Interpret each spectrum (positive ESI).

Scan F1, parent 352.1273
183.051:21[C9H8N2NaO+] 211.088:4 236.087:6 237.064:100[C12H10N2NaO2+] 238.066:16 308.137:16[C16H19N3NaO2+ (loss of CO2)] 352.127:77[C17H19N3NaO4+ precursor]
C17H19N3NaO4+; most likely C17H19N3O4 as [M+Na]+. No structure assigned. Another ion of the same compound would help confirm this. (p = 0.87). tR 4.8 min.

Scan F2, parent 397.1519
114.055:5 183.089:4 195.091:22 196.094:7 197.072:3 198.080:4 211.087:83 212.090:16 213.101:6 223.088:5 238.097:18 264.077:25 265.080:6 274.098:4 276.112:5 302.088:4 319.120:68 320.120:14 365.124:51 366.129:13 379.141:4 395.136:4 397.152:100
Mass differences fit CH4O to 365.124. Ranked ion formulas (unconfirmed): C20H21N4O5+ (95% of fragment height). Top candidate: [M+H]+ of C20H20N4O5. Under C20H21N4O5+: fragment formulas: 379.141 C20H19N4O4+, 365.124 C19H17N4O4+, 276.112 C17H14N3O+, 274.098 C17H12N3O+, 264.077 C15H10N3O2+, 238.097 C14H12N3O+, 223.088 C14H11N2O+, 213.101 C13H13N2O+, 211.087 C13H11N2O+, 195.091 C13H11N2+, 114.055 C5H8NO2+. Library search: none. tR 4.8 min.

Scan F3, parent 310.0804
92.046:8 108.043:23[C6H6NO+] 141.055:13[C7H9O3+] 154.059:12 155.069:6 156.014:17 156.076:64[C6H10N3O2+] 173.060:12[C11H9O2+] 206.069:8[C11H9N3Na+] 210.063:7[C10H9N3NaO+] 218.024:15 237.089:9 245.104:11 251.088:8 310.079:100[C14H13N3NaO4+ precursor]
Ion formula probably C14H13N3NaO4+. Another ion of the same compound would help confirm this. (p = 0.72). tR 4.9 min.

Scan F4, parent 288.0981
131.060:13[C8H7N2+] 133.077:5 145.075:4[C9H9N2+] 159.055:62[C9H7N2O+] 160.058:10 161.069:6 173.074:4 173.096:5[C12H13O+] 177.066:34[C9H9N2O2+] 178.075:4 187.050:16[C10H7N2O2+] 201.064:6 205.063:19[C13H7N3+•] 228.073:4 229.064:4 246.068:6 256.070:4[C13H10N3O3+ (loss of CH4O)] 257.078:5 261.087:5[C13H13N2O4+ (loss of HCN)] 288.097:100[C14H14N3O4+ precursor]
C14H14N3O4+; most likely C14H13N3O4 as [M+H]+. No structure assigned. (p = 0.71). tR 4.9 min.

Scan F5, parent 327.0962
236.051:5[C9H11NNaO5+ (loss of C6H5N)] 295.068:38[C14H12N2NaO4+ (loss of CH4O)] 296.072:9 327.096:100[C15H16N2NaO5+ precursor]
C15H16N2NaO5+; most likely C15H16N2O5 as [M+Na]+. No structure assigned. Another ion of the same compound would help confirm this. (p = 0.88). tR 4.9 min.

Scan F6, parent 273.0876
159.091:15[C10H11N2+] 161.072:6[C9H9N2O+] 187.086:45[C11H11N2O+ (loss of C3H2O3)] 188.089:8 200.058:8 215.081:100[C12H11N2O2+ (loss of C2H2O2)] 216.084:6 241.063:6 243.076:8[C13H11N2O3+ (loss of CH2O)]
C14H13N2O4+; most likely C14H12N2O4 as [M+H]+. No structure assigned. (p = 0.72). tR 5.0 min.
Ranked candidates for C14H12N2O4 [M+H]+: 13% COC(=O)c1ccnc(-c2cc(C(=O)OC)ccn2)c1 | 87% not listed

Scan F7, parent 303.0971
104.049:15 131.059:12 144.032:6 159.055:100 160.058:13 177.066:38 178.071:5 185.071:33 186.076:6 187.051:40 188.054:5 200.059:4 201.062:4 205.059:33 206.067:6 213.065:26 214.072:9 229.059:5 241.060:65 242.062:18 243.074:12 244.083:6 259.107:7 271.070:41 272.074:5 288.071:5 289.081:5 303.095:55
Mass differences fit CH4O to 271.070, C2H4O2 to 243.074. Low-mass fragments fit 104.049 C7H6N+. Ranked ion formulas (unconfirmed): C15H15N2O5+ (91% of fragment height). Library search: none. tR 5.1 min.

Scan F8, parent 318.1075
159.054:9[C9H7N2O+] 185.071:20[C11H9N2O+] 213.066:35[C12H9N2O2+] 214.070:5 241.061:100[C13H9N2O3+ (loss of C2H7NO2)] 242.064:10
Ion formula probably C15H16N3O5+. (p = 0.73). tR 5.1 min.

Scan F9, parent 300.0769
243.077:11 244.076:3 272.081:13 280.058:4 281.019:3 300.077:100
Mass differences fit CO to 272.081. Ranked ion formulas (unconfirmed): C18H10N3O2+ (71% of fragment height). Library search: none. tR 5.3 min.

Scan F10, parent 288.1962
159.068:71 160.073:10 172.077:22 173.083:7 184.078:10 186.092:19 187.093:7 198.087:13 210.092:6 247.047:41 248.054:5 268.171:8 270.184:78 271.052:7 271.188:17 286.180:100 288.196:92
Ion formula C18H26NO2+; adduct and structure open. tR 5.4 min.

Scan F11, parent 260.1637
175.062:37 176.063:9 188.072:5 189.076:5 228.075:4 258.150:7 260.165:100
Ranked ion formulas (unconfirmed): C16H22NO2+ (48% of fragment height). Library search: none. tR 5.8 min.

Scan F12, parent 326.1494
197.069:19[C12H9N2O+] 198.079:5 251.106:5[C17H15O2+ (loss of CH5N3O)] 252.074:5 264.136:5 266.130:12 267.128:5 279.099:6 294.124:100[C17H16N3O2+ (loss of CH4O)] 295.126:22 326.149:51[C18H20N3O3+ precursor]
Ion formula probably C18H20N3O3+. (p = 0.51). tR 6.1 min.

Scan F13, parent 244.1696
159.067:38[C10H9NO+•] 160.075:5[C10H10NO+ (loss of C6H12)] 172.077:18[C11H10NO+ (loss of C5H12)] 175.065:7 244.170:100[C16H22NO+ precursor]
[M+H]+ of C16H21NO; probably HHQ, CCCCCCCc1cc(=O)c2ccccc2[nH]1 or a near isomer. Likely class: Quinolines and derivatives. (p = 0.82). tR 6.8 min.
Ranked candidates for C16H21NO [M+H]+: 49% HHQ, CCCCCCCc1cc(=O)c2ccccc2[nH]1 | 51% not listed

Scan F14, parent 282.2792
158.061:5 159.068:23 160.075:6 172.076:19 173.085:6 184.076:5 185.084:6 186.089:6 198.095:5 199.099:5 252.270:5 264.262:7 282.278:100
Ion formula probably C18H36NO+. tR 7.3 min.

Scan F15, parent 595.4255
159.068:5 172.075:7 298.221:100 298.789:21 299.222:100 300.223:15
Ion formula probably C40H55N2O2+. Another ion of the same compound would help confirm this. Much of the strong signal is not assigned to this ion. tR 7.5 min.

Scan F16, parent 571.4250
272.201:7[C18H26NO+] 284.201:8[C19H26NO+] 286.217:100[C19H28NO+] 287.219:19 288.196:66[C18H26NO2+] 298.217:14[C20H28NO+]
Ion formula probably C38H55N2O2+. Another ion of the same compound would help confirm this. (p = 0.56). tR 7.6 min.

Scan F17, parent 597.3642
298.215:100 299.217:17 300.222:5 310.176:18[C18H25NNaO2+] 311.178:6
C36H50N2NaO4+; most likely C18H25NO2 as [2M+Na]+. No structure assigned. Another ion of the same compound would help confirm this. (p = 0.79). tR 7.7 min.

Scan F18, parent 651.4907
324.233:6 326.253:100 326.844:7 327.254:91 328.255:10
Ion formula C44H63N2O2+; adduct and structure open. Much of the strong signal is not assigned to this ion. tR 8.4 min.

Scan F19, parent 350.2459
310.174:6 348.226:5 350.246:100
Ion formula C22H33NNaO+; adduct and structure open. Another ion of the same compound would help confirm this. tR 9.0 min.

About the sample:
Organisms in the study include: Pseudomonas, Stenotrophomonas, Achromobacter
Instrument: maXis
Material: bacterial culture
Health: cystic fibrosis lung isolate
Title: MicrobialIsolates CFlungs
MassIVE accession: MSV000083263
